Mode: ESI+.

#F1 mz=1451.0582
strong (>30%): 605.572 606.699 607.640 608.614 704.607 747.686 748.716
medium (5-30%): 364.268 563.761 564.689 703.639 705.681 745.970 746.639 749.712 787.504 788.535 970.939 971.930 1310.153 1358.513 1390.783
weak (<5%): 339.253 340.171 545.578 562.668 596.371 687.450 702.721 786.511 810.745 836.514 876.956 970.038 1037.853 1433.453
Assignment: Best ion formula, uncertain: C79H154NO17P2+. This scan alone may not settle the call. Much of the strong signal is not assigned to this ion. Retention time: 3539 s.

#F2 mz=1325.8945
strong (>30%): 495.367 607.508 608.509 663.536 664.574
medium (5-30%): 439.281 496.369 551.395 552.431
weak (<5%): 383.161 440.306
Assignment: Best ion formula, uncertain: C84H127O8P2+. Another ion of the same compound would help confirm this. Much of the strong signal is not assigned to this ion. Retention time: 3540 s.

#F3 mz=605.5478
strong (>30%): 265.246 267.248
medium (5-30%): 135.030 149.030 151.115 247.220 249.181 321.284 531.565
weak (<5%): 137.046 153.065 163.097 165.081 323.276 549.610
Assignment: The ion is C39H73O4+. This scan alone may not settle the call. Retention time: 3541 s.

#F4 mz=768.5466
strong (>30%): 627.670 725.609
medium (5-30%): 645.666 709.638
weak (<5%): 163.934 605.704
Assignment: The ion is C41H80NNaO8P+. This scan alone may not settle the call. Much of the strong signal is not assigned to this ion. Retention time: 3542 s.

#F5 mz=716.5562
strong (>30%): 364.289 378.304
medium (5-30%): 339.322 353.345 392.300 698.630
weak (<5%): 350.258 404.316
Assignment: The ion is C40H79NO7P+. Class: Glycerophospholipids. This scan alone may not settle the call. Retention time: 3542 s.

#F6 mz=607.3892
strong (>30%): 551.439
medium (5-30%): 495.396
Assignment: Best ion formula, uncertain: C38H56O4P+. This scan alone may not settle the call. Much of the strong signal is not assigned to this ion. Retention time: 3546 s.

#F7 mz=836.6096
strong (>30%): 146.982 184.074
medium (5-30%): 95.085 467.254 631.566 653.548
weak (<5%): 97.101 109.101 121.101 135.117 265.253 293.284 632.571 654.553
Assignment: Likely formula C46H88NO8P ([M+Na]+, ion C46H88NNaO8P+). Class: Glycerophospholipids. This scan alone may not settle the call. Retention time: 3549 s.
Annotated peaks: 467.254 = C23H41NaO6P+; 146.982 = C2H5NaO4P+; 95.085 = C7H11+

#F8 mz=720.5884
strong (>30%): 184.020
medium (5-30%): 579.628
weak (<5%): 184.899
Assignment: Best ion formula, uncertain: C40H83NO7P+. This scan alone may not settle the call. Much of the strong signal is not assigned to this ion. Retention time: 3562 s.

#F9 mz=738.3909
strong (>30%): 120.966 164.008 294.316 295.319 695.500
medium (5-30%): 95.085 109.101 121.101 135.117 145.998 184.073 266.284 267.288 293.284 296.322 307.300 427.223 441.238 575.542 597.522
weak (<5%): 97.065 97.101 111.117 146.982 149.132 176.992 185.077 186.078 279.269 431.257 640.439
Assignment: Low-mass fragments fit 135.117 C10H15+, 121.101 C9H13+, 109.101 C8H13+, 95.085 C7H11+. Retention time: 3572 s.

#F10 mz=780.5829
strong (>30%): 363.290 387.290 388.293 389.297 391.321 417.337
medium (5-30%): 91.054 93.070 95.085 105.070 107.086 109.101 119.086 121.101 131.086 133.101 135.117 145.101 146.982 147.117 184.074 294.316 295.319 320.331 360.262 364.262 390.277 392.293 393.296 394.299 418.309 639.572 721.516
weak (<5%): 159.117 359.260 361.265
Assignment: Low-mass fragments fit 147.117 C11H15+, 145.101 C11H13+, 135.117 C10H15+, 133.101 C10H13+, 131.086 C10H11+, 121.101 C9H13+, 119.086 C9H11+, 109.101 C8H13+, 107.086 C8H11+, 105.070 C8H9+, 95.085 C7H11+, 93.070 C7H9+, 91.054 C7H7+. Retention time: 3573 s.

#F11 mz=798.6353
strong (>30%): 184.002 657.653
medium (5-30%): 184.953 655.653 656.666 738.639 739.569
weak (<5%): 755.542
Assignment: Best ion formula, uncertain: C46H89NO7P+. This scan alone may not settle the call. Retention time: 3574 s.
Annotated peaks: 657.653 = C45H85O2+; 184.002 = C3H7NO6P+

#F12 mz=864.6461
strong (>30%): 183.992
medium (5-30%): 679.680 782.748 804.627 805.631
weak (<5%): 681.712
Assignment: Best ion formula, uncertain: C50H91NO8P+. Retention time: 3578 s.
Annotated peaks: 804.627 = C48H87NO6P+; 183.992 = C7H5O4P+•

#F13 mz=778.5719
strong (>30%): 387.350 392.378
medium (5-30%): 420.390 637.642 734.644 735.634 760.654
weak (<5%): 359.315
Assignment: Best ion formula, uncertain: C45H81NO7P+. Much of the strong signal is not assigned to this ion. Retention time: 3585 s.

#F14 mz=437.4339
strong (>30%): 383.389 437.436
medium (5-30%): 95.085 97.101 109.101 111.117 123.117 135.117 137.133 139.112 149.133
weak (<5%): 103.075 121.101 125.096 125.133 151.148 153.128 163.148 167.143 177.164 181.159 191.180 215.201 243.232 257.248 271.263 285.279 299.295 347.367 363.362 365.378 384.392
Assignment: Formula candidates: C29H57O2+ 0.88. Assuming C29H57O2+: fragment formulas: 383.389 C25H51O2+, 365.378 C25H49O+, 243.232 C15H31O2+, 181.159 C12H21O+, 177.164 C13H21+, 167.143 C11H19O+, 163.148 C12H19+, 153.128 C10H17O+, 149.133 C11H17+, 139.112 C9H15O+, 137.133 C10H17+, 135.117 C10H15+, 125.133 C9H17+, 125.096 C8H13O+, 123.117 C9H15+, 121.101 C9H13+, 111.117 C8H15+, 109.101 C8H13+, 103.075 C5H11O2+, 97.101 C7H13+, 95.085 C7H11+. Retention time: 3586 s.

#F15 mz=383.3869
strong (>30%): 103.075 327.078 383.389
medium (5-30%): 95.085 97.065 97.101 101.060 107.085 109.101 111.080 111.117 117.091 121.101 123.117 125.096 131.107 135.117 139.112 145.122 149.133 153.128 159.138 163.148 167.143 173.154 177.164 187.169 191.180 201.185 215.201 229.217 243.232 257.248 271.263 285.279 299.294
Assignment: Likely formula C25H50O2 ([M+H]+, ion C25H51O2+). Class: Fatty Acyls. Retention time: 3586 s.
Possible structures for C25H50O2 [M+H]+ (probability): Methyl tetracosanoate, CCCCCCCCCCCCCCCCCCCCCCCC(=O)OC (0.38); something else (0.62)
Annotated peaks: 383.389 = C25H51O2+ precursor; 299.294 = C19H39O2+; 285.279 = C18H37O2+; 271.263 = C17H35O2+; 257.248 = C16H33O2+; 243.232 = C15H31O2+; 229.217 = C14H29O2+; 215.201 = C13H27O2+; 201.185 = C12H25O2+; 191.180 = C14H23+; 187.169 = C11H23O2+; 177.164 = C13H21+; 173.154 = C10H21O2+; 167.143 = C11H19O+; 163.148 = C12H19+; 159.138 = C9H19O2+; 153.128 = C10H17O+; 149.133 = C11H17+; 145.122 = C8H17O2+; 139.112 = C9H15O+; 135.117 = C10H15+; 131.107 = C7H15O2+; 125.096 = C8H13O+; 123.117 = C9H15+; 121.101 = C9H13+; 117.091 = C6H13O2+; 111.117 = C8H15+; 111.080 = C7H11O+; 109.101 = C8H13+; 107.085 = C8H11+; 103.075 = C5H11O2+; 101.060 = C5H9O2+; 97.101 = C7H13+; 97.065 = C6H9O+; 95.085 = C7H11+

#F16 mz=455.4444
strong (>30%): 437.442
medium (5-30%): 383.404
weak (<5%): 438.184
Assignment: Best ion formula, uncertain: C29H59O3+. This scan alone may not settle the call. Much of the strong signal is not assigned to this ion. Retention time: 3588 s.

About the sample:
Organism or sample type: Homo sapiens
Instrument: LTQ Orbitrap Velos
Preparation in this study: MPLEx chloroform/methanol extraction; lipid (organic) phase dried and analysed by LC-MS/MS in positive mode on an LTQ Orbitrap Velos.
Method: lipidomics, positive mode
Time: 3 hours
Treatment: MERS-CoV expressing RFP infection
Material: Calu-3 2B4 cells
Data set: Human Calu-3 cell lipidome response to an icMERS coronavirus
